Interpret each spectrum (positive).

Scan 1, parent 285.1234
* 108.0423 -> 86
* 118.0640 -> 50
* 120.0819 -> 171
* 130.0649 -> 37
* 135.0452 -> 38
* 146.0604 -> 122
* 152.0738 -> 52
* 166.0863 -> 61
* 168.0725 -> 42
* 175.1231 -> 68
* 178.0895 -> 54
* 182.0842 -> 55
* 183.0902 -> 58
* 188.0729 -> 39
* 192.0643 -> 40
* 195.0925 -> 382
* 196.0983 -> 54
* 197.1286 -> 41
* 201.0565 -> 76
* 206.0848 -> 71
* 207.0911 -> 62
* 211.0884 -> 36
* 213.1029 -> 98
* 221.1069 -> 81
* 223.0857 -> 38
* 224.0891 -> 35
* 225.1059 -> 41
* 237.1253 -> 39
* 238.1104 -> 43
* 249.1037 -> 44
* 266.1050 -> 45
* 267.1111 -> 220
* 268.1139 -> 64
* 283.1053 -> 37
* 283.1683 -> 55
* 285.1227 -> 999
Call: Peaks explained: 213.1029 C13H13N2O+, 195.0925 C13H11N2+, 146.0604 C9H8NO+. Ion C16H17N2O3+, likely [M+H]+ of C16H16N2O3; structure open. tR 2.3 min.

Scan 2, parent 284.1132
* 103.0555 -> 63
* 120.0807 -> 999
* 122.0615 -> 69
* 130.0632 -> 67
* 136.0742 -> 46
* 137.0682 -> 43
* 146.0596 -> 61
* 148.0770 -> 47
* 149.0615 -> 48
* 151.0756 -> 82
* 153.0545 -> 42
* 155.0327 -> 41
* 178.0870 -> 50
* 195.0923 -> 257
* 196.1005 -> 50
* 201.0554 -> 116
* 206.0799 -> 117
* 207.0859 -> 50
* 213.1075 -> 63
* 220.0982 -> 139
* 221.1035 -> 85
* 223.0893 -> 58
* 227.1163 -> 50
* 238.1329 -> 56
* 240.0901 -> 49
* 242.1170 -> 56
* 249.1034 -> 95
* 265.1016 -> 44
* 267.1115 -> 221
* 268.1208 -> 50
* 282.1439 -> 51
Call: Fragment formulas: 201.0554 C12H9O3+, 120.0807 C8H10N+. Best ion formula, uncertain: C13H18NO6+. Confidence 0.55. tR 2.4 min.
Candidates for C13H17NO6 [M+H]+, with the chance of each: COC(=O)C1=CN(CC(=O)O)C(O)C2C(CO)=CCC12 (19%) | COc1ncc(C)cc1CCC(O)(CC(=O)O)C(=O)O (11%) | other (70%)

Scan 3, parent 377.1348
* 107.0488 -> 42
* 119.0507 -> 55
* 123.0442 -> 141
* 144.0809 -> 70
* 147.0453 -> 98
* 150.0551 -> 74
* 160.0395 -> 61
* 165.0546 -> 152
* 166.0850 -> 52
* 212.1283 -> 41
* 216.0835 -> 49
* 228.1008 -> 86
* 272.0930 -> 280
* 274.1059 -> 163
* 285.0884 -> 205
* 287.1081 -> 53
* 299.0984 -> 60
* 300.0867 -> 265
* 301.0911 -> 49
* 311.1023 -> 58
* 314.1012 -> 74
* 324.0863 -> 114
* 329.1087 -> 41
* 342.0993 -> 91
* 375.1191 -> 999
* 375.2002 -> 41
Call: By mass alone: 144.0809 C10H10N+, 123.0442 C7H7O2+. tR 2.4 min.

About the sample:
Source given for the study: food metagenome
MS platform: maXis
Method: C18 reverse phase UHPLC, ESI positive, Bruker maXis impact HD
Material: paprika_ground
Food category: food_source_plant
Setting: solid material, frozen
Extract: ethanol-water (19:1)
Dataset: GFOP - Food - Beverage - Data set 1
Repository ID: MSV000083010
